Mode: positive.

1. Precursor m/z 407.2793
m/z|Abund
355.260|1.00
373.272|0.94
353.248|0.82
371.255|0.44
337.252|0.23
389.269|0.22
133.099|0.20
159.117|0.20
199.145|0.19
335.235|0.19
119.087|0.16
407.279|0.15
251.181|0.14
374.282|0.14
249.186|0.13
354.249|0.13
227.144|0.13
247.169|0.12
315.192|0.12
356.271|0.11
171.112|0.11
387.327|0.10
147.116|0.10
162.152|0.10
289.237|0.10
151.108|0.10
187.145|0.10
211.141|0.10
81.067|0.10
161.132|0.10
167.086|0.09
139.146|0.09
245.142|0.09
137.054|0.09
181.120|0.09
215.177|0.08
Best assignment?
Composition C24H39O5+; not identified further. Retention time: 283 s.

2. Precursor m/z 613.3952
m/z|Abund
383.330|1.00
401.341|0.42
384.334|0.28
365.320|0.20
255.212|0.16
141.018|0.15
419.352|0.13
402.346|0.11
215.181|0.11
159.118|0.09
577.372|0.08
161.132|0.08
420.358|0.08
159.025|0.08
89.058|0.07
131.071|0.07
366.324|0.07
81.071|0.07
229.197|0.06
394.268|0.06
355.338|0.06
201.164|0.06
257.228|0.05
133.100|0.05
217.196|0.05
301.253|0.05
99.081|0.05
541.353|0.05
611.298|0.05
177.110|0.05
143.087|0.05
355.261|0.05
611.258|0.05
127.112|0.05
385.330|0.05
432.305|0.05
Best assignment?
Composition C33H57O10+; not identified further. Likely class: Steroids and steroid derivatives. This scan alone may not settle the call. Retention time: 295 s.
Peak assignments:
99.081 C6H11O+
127.112 C8H15O+
131.071 C6H11O3+
133.100 C10H13+
141.018 C6H5O4+
161.132 C12H17+
201.164 C15H21+
301.253 C21H33O+
383.330 C27H43O+
385.330 C23H45O4+
401.341 C27H45O2+
419.352 C27H47O3+ (loss of C6H10O7)
541.353 C33H49O6+ (loss of H8O4)
577.372 C33H53O8+ (loss of 2 H2O)

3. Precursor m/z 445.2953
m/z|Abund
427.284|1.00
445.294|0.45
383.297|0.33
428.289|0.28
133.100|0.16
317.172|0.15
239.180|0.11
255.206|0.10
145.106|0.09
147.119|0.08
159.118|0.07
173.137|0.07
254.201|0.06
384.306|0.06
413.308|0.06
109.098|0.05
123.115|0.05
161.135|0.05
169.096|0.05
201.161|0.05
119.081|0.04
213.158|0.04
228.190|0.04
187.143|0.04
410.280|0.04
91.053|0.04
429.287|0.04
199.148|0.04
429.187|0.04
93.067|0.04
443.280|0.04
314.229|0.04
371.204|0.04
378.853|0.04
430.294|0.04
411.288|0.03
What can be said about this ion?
Ion formula probably C27H41O5+. Retention time: 293 s.
Peak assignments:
91.053 C7H7+
133.100 C10H13+
317.172 C19H25O4+ (loss of C8H16O)
427.284 C27H39O4+ (loss of H2O)
445.294 precursor

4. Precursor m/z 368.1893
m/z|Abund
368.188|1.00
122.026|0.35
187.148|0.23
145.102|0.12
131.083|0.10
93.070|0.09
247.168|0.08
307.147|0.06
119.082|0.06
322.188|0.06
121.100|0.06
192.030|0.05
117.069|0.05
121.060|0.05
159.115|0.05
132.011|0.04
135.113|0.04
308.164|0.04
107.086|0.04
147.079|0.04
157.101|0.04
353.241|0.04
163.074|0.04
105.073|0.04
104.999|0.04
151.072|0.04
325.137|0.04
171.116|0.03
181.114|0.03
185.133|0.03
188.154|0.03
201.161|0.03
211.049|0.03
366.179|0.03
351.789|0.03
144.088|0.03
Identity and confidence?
Ion formula probably C19H30NO4S+. Retention time: 277 s.
Peak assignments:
93.070 C7H9+
105.073 C5H13S+
107.086 C8H11+
117.069 C9H9+
121.100 C9H13+
122.026 C3H8NO2S+
132.011 C4H6NO2S+
147.079 C10H11O+
157.101 C12H13+
171.116 C13H15+ (loss of C6H15NO4S)
187.148 C14H19+ (loss of C5H11NO4S)
247.168 C16H23O2+ (loss of C3H7NO2S)
368.188 precursor

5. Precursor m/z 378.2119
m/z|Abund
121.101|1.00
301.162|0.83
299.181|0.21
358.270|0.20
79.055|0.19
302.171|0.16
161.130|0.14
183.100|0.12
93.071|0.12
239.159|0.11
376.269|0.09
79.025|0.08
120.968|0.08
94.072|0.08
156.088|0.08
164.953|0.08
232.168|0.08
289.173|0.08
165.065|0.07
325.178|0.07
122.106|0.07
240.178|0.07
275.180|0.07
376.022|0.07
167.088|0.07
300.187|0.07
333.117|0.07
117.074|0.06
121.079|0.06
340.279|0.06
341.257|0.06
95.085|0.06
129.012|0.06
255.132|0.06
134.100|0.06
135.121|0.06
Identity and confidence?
Ion formula probably C17H32NO8+. Retention time: 288 s.

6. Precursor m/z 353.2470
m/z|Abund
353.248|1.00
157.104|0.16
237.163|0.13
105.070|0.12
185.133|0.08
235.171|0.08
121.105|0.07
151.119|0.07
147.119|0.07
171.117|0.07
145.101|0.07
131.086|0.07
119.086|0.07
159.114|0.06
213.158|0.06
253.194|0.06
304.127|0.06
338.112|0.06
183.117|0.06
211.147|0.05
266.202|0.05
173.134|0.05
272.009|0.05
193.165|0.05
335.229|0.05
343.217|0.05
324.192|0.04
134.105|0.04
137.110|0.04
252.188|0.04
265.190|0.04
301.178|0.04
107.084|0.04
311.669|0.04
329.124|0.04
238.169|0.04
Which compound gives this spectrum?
Ion formula probably C24H33O2+. May be an in-source fragment. Retention time: 285 s.

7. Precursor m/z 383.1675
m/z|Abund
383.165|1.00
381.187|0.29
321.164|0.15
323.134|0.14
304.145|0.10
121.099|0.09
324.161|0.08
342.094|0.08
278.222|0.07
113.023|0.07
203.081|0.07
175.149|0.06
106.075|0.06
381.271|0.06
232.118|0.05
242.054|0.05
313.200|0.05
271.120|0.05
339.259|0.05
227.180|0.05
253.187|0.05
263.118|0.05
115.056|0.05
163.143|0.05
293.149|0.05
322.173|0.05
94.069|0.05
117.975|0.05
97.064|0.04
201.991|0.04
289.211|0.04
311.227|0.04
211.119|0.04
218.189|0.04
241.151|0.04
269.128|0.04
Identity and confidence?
Ion formula probably C17H28NaO8+. This scan alone may not settle the call. Retention time: 287 s.

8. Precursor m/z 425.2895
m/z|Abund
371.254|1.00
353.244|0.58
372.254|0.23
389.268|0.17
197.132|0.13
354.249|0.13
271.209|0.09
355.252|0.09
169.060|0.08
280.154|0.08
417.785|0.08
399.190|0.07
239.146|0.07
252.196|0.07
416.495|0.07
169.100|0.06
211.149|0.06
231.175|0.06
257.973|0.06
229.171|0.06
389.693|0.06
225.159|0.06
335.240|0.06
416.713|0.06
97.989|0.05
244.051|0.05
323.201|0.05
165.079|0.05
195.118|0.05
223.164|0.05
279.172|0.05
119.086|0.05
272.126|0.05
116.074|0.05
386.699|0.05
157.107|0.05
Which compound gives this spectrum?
Composition C24H41O6+; not identified further. Retention time: 280 s.

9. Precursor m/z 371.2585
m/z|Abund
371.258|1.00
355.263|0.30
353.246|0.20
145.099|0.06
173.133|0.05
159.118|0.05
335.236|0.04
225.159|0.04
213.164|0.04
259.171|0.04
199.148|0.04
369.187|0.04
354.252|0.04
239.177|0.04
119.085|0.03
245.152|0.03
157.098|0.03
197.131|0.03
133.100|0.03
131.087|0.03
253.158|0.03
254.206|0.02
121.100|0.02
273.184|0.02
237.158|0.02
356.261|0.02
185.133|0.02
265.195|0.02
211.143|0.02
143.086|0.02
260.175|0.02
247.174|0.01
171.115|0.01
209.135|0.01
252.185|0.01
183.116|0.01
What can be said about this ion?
Composition C24H35O3+; not identified further. May be an in-source fragment. Retention time: 287 s.

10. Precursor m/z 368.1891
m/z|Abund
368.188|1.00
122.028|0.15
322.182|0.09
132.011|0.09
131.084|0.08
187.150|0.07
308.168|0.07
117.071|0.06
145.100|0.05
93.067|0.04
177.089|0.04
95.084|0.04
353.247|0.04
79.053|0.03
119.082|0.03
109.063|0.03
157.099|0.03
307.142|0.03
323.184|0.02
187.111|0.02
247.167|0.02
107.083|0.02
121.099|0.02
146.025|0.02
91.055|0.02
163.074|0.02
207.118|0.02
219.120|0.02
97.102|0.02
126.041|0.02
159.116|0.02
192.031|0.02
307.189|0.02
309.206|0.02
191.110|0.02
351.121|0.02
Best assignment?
Ion formula probably C19H30NO4S+. Retention time: 276 s.
Peak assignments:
79.053 C6H7+
91.055 C7H7+
95.084 C7H11+
122.028 C3H8NO2S+
132.011 C4H6NO2S+
159.116 C12H15+
163.074 C10H11O2+
187.111 C13H15O+ (loss of C6H15NO3S)
187.150 C11H23S+ (loss of C8H7NO4)
191.110 C9H19O2S+ (loss of C10H11NO2)
192.031 C6H10NO4S+ (loss of C13H20)
219.120 C14H19S+ (loss of C5H11NO4)
307.189 C18H27O4+ (loss of CH3NS)
308.168 C17H26NO2S+ (loss of C2H4O2)
309.206 C18H29O4+ (loss of CHNS)
322.182 C18H28NO2S+ (loss of CH2O2)
368.188 precursor

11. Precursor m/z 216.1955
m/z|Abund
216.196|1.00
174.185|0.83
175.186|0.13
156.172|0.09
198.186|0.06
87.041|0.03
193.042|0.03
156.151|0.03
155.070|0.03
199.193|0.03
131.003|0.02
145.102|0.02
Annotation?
Ion C12H26NO2+, likely [M+H]+ of C12H25NO2; structure open. This scan alone may not settle the call. Retention time: 279 s.
Chance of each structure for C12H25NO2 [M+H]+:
CC(=O)NCCCCCCCCCCO (in silico), p=13%
CCCCCCCCN(CCO)C(C)=O (in silico), p=4%
not listed, p=83%
Peak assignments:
174.185 C10H24NO+ (loss of C2H2O)
198.186 C12H24NO+ (loss of H2O)
216.196 precursor

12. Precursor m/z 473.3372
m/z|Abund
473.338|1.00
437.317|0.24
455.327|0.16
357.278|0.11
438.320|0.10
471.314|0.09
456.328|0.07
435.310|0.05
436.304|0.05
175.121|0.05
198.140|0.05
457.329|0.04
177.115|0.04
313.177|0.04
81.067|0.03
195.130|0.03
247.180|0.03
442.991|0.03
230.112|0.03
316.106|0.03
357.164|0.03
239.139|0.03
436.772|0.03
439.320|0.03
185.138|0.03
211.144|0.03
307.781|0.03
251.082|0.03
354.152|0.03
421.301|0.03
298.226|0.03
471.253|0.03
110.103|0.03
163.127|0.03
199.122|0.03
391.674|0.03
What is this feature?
Ion formula probably C28H45N2O4+. Retention time: 277 s.

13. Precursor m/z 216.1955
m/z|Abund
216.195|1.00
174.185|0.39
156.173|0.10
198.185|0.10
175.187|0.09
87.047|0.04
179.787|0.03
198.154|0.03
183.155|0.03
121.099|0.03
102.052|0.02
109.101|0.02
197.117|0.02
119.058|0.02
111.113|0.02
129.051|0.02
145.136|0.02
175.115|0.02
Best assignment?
Ion C12H26NO2+, likely [M+H]+ of C12H25NO2; structure open. This scan alone may not settle the call. Retention time: 281 s.
Chance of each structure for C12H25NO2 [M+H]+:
CC(=O)NCCCCCCCCCCO (in silico), p=13%
CCCCCCCCN(CCO)C(C)=O (in silico), p=4%
not listed, p=83%
Peak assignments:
109.101 C8H13+ (loss of C4H13NO2)
174.185 C10H24NO+ (loss of C2H2O)
198.185 C12H24NO+ (loss of H2O)
216.195 precursor

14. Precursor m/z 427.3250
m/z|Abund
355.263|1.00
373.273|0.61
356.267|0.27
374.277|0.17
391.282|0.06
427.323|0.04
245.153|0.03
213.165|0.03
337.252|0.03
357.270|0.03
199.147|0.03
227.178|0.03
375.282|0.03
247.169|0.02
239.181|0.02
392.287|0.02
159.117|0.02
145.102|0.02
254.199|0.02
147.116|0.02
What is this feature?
[M+NH4]+ of C24H40O5; a weak lead is cholic acid, CC(CCC(=O)O)C1CCC2C3C(O)CC4CC(O)CCC4(C)C3CC(O)C12C or something close to it. Likely class: Steroids and steroid derivatives. The selected precursor is its M+1 isotope peak. Retention time: 292 s.

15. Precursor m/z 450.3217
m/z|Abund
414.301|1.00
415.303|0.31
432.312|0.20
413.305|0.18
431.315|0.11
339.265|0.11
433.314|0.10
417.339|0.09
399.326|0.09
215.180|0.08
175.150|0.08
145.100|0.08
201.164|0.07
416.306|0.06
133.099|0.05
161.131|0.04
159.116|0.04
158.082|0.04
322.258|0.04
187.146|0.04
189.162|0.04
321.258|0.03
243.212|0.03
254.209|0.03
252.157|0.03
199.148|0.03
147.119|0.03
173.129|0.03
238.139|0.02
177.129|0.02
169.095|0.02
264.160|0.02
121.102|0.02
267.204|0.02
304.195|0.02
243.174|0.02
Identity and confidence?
Composition C26H44NO5+; not identified further. This scan alone may not settle the call. Retention time: 294 s.
Chance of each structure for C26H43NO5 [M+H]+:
glycodeoxycholic acid, CC(CCC(=O)NCC(=O)O)C1CCC2C3CCC4CC(O)CCC4(C)C3CC(O)C12C, p=24%
not listed, p=76%
Peak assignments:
145.100 C11H13+
158.082 C7H12NO3+
159.116 C12H15+
161.131 C12H17+
201.164 C15H21+
215.180 C16H23+
322.258 C16H36NO5+ (loss of C10H8)
414.301 C26H40NO3+ (loss of 2 H2O)
432.312 C26H42NO4+ (loss of H2O)

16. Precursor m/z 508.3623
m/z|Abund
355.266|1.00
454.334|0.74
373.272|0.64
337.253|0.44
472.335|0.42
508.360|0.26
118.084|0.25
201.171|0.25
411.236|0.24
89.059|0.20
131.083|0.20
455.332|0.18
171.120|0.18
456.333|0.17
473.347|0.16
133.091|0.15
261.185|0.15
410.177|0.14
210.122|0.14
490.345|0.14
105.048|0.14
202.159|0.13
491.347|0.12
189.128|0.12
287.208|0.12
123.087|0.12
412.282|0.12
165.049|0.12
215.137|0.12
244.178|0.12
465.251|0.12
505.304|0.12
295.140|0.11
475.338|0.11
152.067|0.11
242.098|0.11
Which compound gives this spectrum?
Ion formula probably C29H50NO6+. Retention time: 293 s.

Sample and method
Sample origin: Homo sapiens
Mass spectrometer: maXis
Study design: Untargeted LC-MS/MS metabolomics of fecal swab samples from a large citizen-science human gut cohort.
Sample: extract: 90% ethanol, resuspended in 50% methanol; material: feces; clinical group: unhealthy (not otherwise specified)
Dataset: AmericanGut3K dataset
MassIVE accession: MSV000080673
